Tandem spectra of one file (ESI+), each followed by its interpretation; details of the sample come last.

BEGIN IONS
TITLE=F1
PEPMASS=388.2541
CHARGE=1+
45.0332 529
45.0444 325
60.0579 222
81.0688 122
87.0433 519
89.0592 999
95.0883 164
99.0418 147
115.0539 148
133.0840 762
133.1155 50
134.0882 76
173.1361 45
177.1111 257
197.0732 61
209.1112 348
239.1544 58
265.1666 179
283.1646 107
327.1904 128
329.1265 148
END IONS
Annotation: Likely Octaethylene glycol, OCCOCCOCCOCCOCCOCCOCCOCCO (C16H34O9, [M+NH4]+). Retention time: 6610 s.
Structure candidates for C16H34O9 [M+NH4]+, most likely first: Octaethylene glycol, OCCOCCOCCOCCOCCOCCOCCOCCO 78%; none of these 22%
Peak formulas, by exact mass: 45.0332: C2H5O+; 81.0688: C6H9+; 87.0433: C4H7O2+; 89.0592: C4H9O2+ (piece *CCOCCO); 115.0539: C9H7+; 177.1111: C8H17O4+ (piece *CCOCCOCCOCCO)

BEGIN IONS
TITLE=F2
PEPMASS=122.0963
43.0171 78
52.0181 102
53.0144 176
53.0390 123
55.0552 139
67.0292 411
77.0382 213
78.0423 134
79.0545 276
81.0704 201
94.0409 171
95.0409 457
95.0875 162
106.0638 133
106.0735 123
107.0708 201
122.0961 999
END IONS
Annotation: The ion is C8H12N+. Retention time: 6593 s.

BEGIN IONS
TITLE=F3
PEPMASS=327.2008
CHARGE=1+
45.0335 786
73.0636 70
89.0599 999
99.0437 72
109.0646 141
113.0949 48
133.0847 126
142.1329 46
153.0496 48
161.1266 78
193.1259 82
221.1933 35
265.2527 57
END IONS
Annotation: [M+H]+ of C14H30O8; best candidate, uncertain: heptaethylene glycol, OCCOCCOCCOCCOCCOCCOCCO. This ion alone may not settle the call. Retention time: 6483 s.
Peak formulas, by exact mass: 45.0335: C2H5O+; 89.0599: C4H9O2+; 99.0437: C5H7O2+; 109.0646: C7H9O+

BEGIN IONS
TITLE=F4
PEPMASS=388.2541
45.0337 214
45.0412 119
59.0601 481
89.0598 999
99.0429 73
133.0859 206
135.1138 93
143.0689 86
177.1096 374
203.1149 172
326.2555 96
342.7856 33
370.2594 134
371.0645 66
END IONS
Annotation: Fragments with one fitting formula: 133.0859 C6H13O3+, 89.0598 C4H9O2+, 59.0601 C2H7N2+, 45.0337 C2H5O+. Possible markers: 133.0859 (polyethylene glycol unit), 89.0598 (polyethylene glycol unit). No confident formula. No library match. Retention time: 6526 s.

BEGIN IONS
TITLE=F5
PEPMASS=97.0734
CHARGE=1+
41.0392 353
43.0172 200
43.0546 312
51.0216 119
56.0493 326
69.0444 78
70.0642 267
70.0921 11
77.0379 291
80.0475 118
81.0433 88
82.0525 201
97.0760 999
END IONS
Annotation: Mass differences fit NH3 to 80.0475. Fragments with one fitting formula: 43.0546 C3H7+. No confident formula. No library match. Retention time: 6539 s.

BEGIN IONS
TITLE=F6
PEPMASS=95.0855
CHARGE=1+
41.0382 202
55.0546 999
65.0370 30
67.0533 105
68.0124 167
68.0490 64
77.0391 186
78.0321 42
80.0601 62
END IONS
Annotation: The ion is C7H11+. A better scan would help confirm this. Retention time: 6503 s.
Peak formulas, by exact mass: 41.0382: C3H5+; 55.0546: C4H7+; 67.0533: C5H7+

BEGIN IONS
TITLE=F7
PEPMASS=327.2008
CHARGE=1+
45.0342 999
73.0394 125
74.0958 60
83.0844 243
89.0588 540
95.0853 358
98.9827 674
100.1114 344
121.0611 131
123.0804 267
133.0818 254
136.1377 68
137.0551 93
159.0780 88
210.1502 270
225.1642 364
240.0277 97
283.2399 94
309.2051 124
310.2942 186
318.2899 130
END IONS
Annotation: [M+H]+ of C14H30O8; best candidate, uncertain: heptaethylene glycol, OCCOCCOCCOCCOCCOCCOCCO. Retention time: 6530 s.

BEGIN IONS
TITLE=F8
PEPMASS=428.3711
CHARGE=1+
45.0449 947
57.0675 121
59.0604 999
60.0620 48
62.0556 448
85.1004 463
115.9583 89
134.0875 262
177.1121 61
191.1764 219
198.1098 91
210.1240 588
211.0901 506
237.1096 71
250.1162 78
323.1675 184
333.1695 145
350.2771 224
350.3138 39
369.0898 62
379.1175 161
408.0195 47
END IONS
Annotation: Fragments with one fitting formula: 85.1004 C6H13+, 59.0604 C2H7N2+. No confident formula. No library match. Retention time: 6585 s.

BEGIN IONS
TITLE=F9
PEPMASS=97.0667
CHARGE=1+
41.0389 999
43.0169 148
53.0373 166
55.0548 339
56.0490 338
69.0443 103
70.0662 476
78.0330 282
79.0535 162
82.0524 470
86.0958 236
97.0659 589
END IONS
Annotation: Fragments with one fitting formula: 55.0548 C4H7+, 41.0389 C3H5+. No confident formula. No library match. Retention time: 6497 s.

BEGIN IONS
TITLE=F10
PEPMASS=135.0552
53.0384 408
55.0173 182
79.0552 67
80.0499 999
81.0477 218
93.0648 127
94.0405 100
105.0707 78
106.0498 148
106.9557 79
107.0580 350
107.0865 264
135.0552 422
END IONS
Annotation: Tentative composition C7H7N2O+. This spectrum alone may not be enough to confirm it. Retention time: 6600 s.
Peak formulas, by exact mass: 53.0384: C4H5+; 55.0173: C3H3O+; 80.0499: C5H6N+; 94.0405: C6H6O+•; 135.0552: precursor

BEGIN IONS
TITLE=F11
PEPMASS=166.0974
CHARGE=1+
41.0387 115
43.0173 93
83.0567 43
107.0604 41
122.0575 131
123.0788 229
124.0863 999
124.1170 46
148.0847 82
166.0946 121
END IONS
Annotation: Ion C8H12N3O+, likely [M+H]+ of C8H11N3O; structure open. Retention time: 6607 s.
Structure candidates for C8H11N3O [M+H]+, most likely first: CC(=O)Nc1nc(N)ccc1C (in silico) 7%; CC(=O)Nc1ccc(C)c(N)n1 (in silico) 4%; CC(=O)Nc1cc(C)cc(N)n1 (in silico) 3%; none of these 86%
Peak formulas, by exact mass: 41.0387: C3H5+; 43.0173: C2H3O+; 107.0604: C6H7N2+; 123.0788: C6H9N3+•; 124.0863: C6H10N3+

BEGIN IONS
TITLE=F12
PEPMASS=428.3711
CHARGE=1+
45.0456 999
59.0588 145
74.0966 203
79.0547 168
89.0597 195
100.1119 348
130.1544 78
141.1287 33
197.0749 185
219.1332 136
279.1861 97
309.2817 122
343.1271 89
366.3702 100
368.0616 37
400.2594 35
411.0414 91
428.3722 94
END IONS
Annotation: Fragments with one fitting formula: 100.1119 C6H14N+, 89.0597 C4H9O2+, 79.0547 C6H7+, 74.0966 C4H12N+. Possible markers: 89.0597 (polyethylene glycol unit). No confident formula. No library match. Retention time: 6513 s.

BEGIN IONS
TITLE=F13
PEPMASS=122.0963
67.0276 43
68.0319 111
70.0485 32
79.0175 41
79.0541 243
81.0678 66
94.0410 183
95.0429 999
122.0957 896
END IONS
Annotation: Tentative composition C8H12N+. This ion alone may not settle the call. Retention time: 6527 s.

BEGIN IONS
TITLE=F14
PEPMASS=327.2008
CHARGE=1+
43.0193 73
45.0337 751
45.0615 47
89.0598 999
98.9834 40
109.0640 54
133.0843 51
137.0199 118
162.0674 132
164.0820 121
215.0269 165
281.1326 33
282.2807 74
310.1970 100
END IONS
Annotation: Likely heptaethylene glycol, OCCOCCOCCOCCOCCOCCOCCO or a close isomer (C14H30O8, [M+H]+). Likely class: Organooxygen compounds. Retention time: 6608 s.
Structure candidates for C14H30O8 [M+H]+, most likely first: heptaethylene glycol, OCCOCCOCCOCCOCCOCCOCCO 44%; none of these 56%
Peak formulas, by exact mass: 45.0337: C2H5O+; 89.0598: C4H9O2+; 109.0640: C7H9O+; 162.0674: C10H10O2+•; 164.0820: C10H12O2+•

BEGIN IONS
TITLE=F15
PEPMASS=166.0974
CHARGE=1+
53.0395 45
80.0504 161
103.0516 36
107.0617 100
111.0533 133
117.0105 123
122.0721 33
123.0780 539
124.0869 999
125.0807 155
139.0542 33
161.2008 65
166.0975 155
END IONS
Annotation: Ion C8H12N3O+, likely [M+H]+ of C8H11N3O; structure open. Retention time: 6501 s.
Structure candidates for C8H11N3O [M+H]+, most likely first: CC(=O)Nc1cc(C)cc(N)n1 (in silico) 5%; N-(2,4-diaminophenyl)acetamide, CC(=O)Nc1ccc(N)cc1N 5%; CC(=O)Nc1nc(N)ccc1C (in silico) 3%; none of these 87%
Peak formulas, by exact mass: 53.0395: C4H5+; 123.0780: C6H9N3+•; 124.0869: C6H10N3+; 166.0975: precursor

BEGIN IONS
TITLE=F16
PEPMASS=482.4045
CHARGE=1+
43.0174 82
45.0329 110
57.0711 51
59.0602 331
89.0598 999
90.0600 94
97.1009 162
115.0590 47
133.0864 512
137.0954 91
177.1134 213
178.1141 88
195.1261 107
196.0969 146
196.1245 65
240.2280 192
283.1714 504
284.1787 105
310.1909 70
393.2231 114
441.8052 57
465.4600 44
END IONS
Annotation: Ion C25H56NO7+, likely [M+NH4]+ of C25H52O7; structure open. A better scan would help confirm this. Retention time: 6557 s.
Structure candidates for C25H52O7 [M+NH4]+, most likely first: CCCCCCCCCCCCCOCCOCCOCCOCCOCCOCCO 9%; CCCCCCCCCCCC(C)OCCOCCOCCOCCOCCOCCO (in silico) 5%; none of these 86%
Peak formulas, by exact mass: 43.0174: C2H3O+; 45.0329: C2H5O+; 97.1009: C7H13+; 137.0954: C9H13O+; 195.1261: C11H17NO2+•

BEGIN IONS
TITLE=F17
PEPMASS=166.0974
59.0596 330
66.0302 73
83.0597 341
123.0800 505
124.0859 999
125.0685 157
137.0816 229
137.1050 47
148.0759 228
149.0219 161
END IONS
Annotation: Ion C8H12N3O+, likely [M+H]+ of C8H11N3O; structure open. A better scan would help confirm this. Retention time: 6568 s.
Peak formulas, by exact mass: 59.0596: C2H7N2+; 83.0597: C4H7N2+; 124.0859: C6H10N3+

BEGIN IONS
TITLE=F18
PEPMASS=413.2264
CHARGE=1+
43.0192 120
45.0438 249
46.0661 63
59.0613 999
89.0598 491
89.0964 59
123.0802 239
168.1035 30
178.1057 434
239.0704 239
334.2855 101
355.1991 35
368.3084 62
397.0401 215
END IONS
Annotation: Fragments with one fitting formula: 123.0802 C8H11O+, 89.0964 C5H13O+, 89.0598 C4H9O2+. Possible markers: 89.0598 (polyethylene glycol unit). No confident formula. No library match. Retention time: 6576 s.

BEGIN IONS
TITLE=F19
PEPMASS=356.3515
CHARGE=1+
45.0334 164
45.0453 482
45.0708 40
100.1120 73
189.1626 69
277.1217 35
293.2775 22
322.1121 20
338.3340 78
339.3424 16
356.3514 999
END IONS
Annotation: Tentative composition C22H46NO2+. A better scan would help confirm this. Retention time: 6580 s.

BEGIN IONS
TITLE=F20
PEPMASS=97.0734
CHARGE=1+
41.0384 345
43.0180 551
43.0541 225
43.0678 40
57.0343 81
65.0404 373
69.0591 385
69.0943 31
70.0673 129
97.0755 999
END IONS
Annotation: Fragments with one fitting formula: 43.0541 C3H7+. No confident formula. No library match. Retention time: 6603 s.

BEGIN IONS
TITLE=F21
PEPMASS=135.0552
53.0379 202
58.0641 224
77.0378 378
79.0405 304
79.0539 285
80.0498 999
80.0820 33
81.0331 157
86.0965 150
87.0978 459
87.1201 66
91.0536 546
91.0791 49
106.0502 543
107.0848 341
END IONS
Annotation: Ion C7H7N2O+, likely [M+H]+ of C7H6N2O; structure open. Retention time: 6495 s.

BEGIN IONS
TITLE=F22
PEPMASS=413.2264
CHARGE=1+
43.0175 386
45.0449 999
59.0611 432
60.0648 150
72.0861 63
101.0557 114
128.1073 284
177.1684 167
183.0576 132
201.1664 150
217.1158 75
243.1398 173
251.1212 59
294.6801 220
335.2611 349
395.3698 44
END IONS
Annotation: Fragments with one fitting formula: 128.1073 C7H14NO+, 43.0175 C2H3O+. No confident formula. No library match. Retention time: 6533 s.

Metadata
Organism or sample type: Homo sapiens
MS platform: 6545 Q-TOF LC/MS
Study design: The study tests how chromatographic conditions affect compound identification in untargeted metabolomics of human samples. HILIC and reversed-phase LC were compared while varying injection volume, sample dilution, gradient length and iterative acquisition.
This injection: dose: 10 uL injection
Project: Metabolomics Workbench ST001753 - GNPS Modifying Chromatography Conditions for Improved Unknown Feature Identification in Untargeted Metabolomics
Tags: GNPS
MassIVE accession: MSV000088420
